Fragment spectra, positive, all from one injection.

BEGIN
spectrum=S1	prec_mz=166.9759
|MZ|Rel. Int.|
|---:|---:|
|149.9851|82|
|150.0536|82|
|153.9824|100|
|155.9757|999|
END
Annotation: Likely inorganic or metal-containing ion. A better scan would help confirm this. Retention 5.9 min.

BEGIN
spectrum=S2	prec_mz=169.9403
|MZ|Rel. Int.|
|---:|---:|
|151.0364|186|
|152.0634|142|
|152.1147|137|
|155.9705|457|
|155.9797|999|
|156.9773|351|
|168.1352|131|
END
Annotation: Likely inorganic or metal-containing ion. Retention 6.0 min.

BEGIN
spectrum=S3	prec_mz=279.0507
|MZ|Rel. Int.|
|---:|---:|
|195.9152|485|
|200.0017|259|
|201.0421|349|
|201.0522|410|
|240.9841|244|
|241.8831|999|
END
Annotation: Likely inorganic or metal-containing ion. A better scan would help confirm this. Retention 6.0 min.

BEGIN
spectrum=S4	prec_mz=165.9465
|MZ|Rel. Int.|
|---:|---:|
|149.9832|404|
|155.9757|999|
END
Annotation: Likely inorganic or metal-containing ion. A better scan would help confirm this. Retention 6.0 min.

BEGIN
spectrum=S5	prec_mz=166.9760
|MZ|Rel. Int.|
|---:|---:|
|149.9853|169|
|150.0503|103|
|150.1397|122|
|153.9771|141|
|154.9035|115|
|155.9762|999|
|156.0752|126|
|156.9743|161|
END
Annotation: Likely inorganic or metal-containing ion. Retention 6.0 min.

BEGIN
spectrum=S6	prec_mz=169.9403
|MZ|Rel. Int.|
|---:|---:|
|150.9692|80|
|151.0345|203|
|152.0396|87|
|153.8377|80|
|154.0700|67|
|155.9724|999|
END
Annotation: Likely inorganic or metal-containing ion. Retention 6.0 min.

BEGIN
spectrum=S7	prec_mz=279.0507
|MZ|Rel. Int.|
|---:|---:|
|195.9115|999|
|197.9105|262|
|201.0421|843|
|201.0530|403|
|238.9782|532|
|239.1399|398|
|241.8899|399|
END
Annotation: Likely inorganic or metal-containing ion. Retention 6.0 min.

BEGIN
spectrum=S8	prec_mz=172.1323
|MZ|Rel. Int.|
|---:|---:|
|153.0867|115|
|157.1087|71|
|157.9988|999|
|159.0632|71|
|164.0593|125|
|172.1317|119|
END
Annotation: Best ion formula, uncertain: C9H18NO2+. Retention 6.0 min.

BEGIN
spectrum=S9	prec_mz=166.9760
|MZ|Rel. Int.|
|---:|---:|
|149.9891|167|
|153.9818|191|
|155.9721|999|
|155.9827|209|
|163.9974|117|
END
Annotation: Likely inorganic or metal-containing ion. Retention 6.0 min.

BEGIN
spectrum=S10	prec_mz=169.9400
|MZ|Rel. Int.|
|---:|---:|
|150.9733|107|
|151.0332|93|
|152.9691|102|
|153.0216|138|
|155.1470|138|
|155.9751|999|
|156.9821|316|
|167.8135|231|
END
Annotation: Likely inorganic or metal-containing ion. Retention 6.1 min.

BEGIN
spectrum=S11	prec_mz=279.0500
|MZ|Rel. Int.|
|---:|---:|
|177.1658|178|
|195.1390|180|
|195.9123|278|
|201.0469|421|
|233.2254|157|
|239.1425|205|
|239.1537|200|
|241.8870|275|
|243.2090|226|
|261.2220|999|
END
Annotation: Likely inorganic or metal-containing ion. A better scan would help confirm this. Retention 6.1 min.

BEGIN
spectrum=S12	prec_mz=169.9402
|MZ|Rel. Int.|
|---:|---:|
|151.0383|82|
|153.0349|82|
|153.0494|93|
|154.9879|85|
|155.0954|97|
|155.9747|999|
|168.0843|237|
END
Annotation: Likely inorganic or metal-containing ion. A better scan would help confirm this. Retention 6.1 min.

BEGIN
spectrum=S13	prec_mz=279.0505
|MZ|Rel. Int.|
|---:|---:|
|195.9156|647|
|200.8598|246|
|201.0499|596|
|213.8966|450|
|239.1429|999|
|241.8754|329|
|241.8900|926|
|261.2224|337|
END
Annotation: Likely inorganic or metal-containing ion. A better scan would help confirm this. Retention 6.1 min.

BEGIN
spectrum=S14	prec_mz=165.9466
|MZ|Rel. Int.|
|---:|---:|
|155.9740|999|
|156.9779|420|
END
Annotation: Likely inorganic or metal-containing ion. A better scan would help confirm this. Retention 6.1 min.

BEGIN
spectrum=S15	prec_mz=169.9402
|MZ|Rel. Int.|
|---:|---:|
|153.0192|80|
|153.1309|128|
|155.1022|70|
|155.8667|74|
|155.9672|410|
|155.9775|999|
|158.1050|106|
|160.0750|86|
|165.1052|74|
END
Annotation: Likely inorganic or metal-containing ion. A better scan would help confirm this. Retention 6.1 min.

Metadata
Study design: Eelgrass (Zostera marina) leaf surface and whole tissue metabolites were compared across extraction methods by LC-MS/MS to understand chemical defence against epiphytic yeasts. Surface extracts were obtained by C18 adsorption or isopropanol dipping, and whole leaf extracts by methanol extraction before and after surface removal.
Run type: blank
Method: UPLC-QTOF DDA MS/MS, 1 uL injection
Data set: Zostera 171106 CDWpeak 150-1200mz
